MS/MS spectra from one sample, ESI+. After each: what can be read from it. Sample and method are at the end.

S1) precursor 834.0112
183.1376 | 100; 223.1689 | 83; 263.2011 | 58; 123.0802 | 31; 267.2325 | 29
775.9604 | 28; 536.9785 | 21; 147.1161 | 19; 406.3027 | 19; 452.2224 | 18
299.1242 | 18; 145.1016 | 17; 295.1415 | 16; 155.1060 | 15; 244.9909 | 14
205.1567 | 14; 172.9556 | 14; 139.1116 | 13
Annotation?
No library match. No formula scored well. Fragments with one fitting formula: 145.1016 C11H13+. It comes off at 712 s.

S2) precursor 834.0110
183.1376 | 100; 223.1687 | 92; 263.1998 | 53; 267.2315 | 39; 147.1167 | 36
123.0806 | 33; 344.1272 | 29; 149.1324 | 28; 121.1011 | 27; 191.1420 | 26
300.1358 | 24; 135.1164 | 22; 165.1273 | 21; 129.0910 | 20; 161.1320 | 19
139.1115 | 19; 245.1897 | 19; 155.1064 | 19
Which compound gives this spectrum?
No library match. No formula scored well. Fragments with one fitting formula: 149.1324 C11H17+, 121.1011 C9H13+. It comes off at 708 s.

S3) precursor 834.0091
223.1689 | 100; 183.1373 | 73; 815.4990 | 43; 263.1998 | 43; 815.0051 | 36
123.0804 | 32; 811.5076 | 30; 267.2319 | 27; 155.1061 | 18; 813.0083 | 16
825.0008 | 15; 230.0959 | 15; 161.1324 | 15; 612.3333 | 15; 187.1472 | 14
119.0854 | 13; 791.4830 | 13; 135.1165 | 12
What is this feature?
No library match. No formula scored well. Fragments with one fitting formula: 119.0854 C9H11+. It comes off at 758 s.

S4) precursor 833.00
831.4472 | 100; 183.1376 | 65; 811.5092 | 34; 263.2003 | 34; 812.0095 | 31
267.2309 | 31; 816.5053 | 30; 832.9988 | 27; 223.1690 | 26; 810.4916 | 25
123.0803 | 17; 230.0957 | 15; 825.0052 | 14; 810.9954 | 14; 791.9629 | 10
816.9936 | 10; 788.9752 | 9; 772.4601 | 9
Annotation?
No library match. No formula scored well. It comes off at 750 s.

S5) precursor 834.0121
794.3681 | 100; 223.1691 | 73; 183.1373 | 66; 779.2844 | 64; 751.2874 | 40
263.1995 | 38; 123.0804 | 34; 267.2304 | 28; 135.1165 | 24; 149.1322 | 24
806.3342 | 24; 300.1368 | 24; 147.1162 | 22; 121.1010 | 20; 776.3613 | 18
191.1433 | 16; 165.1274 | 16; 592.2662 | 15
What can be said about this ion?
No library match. No formula scored well. Fragments with one fitting formula: 121.1010 C9H13+. It comes off at 709 s.

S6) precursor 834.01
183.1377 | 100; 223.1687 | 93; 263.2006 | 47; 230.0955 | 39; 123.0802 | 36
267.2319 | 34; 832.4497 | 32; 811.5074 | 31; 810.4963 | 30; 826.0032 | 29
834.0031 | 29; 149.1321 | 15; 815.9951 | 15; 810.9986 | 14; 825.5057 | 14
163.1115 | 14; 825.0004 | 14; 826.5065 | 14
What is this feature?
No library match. No formula scored well. It comes off at 758 s.

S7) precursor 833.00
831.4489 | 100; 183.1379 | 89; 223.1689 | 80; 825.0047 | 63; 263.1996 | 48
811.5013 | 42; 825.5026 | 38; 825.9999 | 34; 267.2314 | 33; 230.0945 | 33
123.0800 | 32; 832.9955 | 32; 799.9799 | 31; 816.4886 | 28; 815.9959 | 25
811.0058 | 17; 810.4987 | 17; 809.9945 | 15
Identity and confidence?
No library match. No formula scored well. It comes off at 763 s.

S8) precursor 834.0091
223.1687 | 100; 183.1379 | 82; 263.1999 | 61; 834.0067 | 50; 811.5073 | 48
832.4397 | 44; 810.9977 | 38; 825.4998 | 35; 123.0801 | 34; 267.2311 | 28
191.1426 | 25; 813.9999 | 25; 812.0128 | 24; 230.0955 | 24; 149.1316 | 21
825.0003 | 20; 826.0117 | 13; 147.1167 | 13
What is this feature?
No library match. No formula scored well. It comes off at 762 s.

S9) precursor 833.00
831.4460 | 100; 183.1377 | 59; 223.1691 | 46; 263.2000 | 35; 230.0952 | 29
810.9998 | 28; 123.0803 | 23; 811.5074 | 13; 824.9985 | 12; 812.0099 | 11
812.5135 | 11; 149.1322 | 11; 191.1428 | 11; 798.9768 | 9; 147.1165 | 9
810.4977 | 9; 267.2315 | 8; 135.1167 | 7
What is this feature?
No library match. No formula scored well. Fragments with one fitting formula: 135.1167 C10H15+. It comes off at 754 s.

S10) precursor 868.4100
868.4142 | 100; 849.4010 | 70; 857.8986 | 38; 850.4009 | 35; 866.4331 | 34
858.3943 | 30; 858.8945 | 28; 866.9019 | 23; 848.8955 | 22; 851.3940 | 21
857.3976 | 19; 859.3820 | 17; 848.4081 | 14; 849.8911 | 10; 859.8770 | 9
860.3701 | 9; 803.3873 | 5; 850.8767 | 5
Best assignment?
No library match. No formula scored well. It comes off at 588 s.

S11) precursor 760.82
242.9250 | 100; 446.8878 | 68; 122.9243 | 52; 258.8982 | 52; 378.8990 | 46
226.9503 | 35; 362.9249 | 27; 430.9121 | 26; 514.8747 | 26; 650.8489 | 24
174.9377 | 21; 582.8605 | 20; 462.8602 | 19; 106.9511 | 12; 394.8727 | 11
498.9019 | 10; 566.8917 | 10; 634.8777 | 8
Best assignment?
Probably not a sample metabolite as such: salt cluster ion, C10H10O20ClNa12+. A better scan would help confirm this. Estimated probability 0.87. It comes off at 155 s.

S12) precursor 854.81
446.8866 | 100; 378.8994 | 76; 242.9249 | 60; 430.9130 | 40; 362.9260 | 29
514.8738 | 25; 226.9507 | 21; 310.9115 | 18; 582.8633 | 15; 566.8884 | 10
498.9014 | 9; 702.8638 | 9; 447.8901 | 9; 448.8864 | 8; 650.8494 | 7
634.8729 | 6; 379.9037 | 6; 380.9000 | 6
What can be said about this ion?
Probably not a sample metabolite as such: salt cluster ion, C12H8O20F6Na10K+. Estimated probability 0.86. It comes off at 154 s.

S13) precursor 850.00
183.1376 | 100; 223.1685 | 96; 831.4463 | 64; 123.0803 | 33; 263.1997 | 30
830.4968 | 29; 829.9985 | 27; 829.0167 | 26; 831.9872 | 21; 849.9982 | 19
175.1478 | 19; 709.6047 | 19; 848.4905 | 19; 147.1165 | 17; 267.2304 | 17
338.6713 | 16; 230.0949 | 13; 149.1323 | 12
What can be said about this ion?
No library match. No formula scored well. It comes off at 759 s.

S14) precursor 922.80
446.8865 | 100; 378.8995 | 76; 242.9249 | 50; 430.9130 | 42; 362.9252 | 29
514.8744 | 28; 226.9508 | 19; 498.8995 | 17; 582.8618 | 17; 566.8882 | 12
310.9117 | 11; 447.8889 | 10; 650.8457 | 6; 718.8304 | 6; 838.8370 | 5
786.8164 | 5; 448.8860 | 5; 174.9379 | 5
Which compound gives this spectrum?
Probably not a sample metabolite as such: salt cluster ion, C13H9O22F6Na11K+. Estimated probability 0.90. It comes off at 160 s.

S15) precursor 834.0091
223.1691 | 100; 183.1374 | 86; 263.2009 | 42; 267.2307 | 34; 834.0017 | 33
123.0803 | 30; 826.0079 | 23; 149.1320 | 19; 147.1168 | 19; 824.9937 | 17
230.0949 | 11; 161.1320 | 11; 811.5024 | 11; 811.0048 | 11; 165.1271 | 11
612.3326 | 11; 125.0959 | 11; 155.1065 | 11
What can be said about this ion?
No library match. No formula scored well. Fragments with one fitting formula: 147.1168 C11H15+. It comes off at 760 s.

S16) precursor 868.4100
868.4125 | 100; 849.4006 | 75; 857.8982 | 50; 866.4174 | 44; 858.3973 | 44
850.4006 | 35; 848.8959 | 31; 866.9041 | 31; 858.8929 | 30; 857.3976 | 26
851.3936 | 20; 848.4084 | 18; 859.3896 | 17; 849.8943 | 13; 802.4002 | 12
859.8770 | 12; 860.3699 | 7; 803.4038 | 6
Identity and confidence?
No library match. No formula scored well. It comes off at 599 s.

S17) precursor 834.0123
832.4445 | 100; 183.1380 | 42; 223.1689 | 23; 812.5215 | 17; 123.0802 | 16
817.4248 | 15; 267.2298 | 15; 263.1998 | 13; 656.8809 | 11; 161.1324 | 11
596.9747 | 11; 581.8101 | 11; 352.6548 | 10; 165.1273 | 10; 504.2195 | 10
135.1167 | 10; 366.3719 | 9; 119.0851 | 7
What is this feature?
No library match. No formula scored well. Fragments with one fitting formula: 161.1324 C12H17+, 135.1167 C10H15+. It comes off at 721 s.

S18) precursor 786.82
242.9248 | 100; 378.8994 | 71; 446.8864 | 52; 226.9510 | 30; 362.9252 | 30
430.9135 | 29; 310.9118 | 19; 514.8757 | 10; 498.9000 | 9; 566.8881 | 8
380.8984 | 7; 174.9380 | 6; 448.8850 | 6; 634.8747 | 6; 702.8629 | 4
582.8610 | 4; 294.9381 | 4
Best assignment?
Probably not a sample metabolite as such: salt cluster ion, C11H7O18F6Na9K+. Estimated probability 0.89. It comes off at 150 s.

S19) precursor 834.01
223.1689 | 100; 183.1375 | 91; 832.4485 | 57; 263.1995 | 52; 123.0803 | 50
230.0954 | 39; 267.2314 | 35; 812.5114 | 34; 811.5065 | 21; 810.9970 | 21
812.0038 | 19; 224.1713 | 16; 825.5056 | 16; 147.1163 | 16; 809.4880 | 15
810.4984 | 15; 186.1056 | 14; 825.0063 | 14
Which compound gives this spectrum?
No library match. No formula scored well. It comes off at 754 s.

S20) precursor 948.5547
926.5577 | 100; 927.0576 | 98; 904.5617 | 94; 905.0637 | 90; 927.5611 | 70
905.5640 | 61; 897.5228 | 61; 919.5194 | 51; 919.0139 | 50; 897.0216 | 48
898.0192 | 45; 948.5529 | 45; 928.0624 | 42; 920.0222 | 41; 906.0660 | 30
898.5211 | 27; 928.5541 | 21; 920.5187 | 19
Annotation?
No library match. No formula scored well. It comes off at 727 s.

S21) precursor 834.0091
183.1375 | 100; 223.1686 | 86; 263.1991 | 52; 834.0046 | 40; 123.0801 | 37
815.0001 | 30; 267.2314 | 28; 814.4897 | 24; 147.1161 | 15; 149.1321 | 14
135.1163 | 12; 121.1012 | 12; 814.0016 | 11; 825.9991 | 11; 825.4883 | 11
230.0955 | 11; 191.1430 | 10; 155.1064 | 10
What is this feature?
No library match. No formula scored well. Fragments with one fitting formula: 121.1012 C9H13+. It comes off at 760 s.

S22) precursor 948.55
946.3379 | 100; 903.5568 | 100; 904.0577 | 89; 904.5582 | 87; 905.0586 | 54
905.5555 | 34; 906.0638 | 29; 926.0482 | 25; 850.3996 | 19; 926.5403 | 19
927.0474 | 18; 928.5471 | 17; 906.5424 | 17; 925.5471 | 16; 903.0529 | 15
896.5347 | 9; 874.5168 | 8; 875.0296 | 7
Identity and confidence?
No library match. No formula scored well. It comes off at 691 s.

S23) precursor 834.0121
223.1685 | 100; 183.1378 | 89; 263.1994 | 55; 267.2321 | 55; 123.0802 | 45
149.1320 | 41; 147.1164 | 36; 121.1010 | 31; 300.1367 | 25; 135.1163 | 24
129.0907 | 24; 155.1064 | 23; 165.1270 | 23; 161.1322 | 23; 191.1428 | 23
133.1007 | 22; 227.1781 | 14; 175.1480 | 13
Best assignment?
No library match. No formula scored well. Fragments with one fitting formula: 121.1010 C9H13+. It comes off at 710 s.

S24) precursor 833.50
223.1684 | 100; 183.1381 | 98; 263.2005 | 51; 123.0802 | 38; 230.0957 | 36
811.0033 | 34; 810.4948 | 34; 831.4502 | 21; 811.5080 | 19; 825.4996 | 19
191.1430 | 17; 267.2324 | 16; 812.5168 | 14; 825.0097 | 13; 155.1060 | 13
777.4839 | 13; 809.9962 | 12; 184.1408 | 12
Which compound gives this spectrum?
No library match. No formula scored well. It comes off at 754 s.

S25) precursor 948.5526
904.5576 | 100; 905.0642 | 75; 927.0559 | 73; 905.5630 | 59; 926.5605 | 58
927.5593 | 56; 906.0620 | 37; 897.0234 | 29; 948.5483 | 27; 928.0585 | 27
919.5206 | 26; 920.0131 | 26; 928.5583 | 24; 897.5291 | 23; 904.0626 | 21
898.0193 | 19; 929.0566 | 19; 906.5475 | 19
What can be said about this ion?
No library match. No formula scored well. It comes off at 713 s.

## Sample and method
Source: Theonella swinhoei
Acquired on: Q Exactive
Preparation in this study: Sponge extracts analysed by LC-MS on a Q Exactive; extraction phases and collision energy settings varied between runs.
Title: Theonella swinhoei (white chemotype)
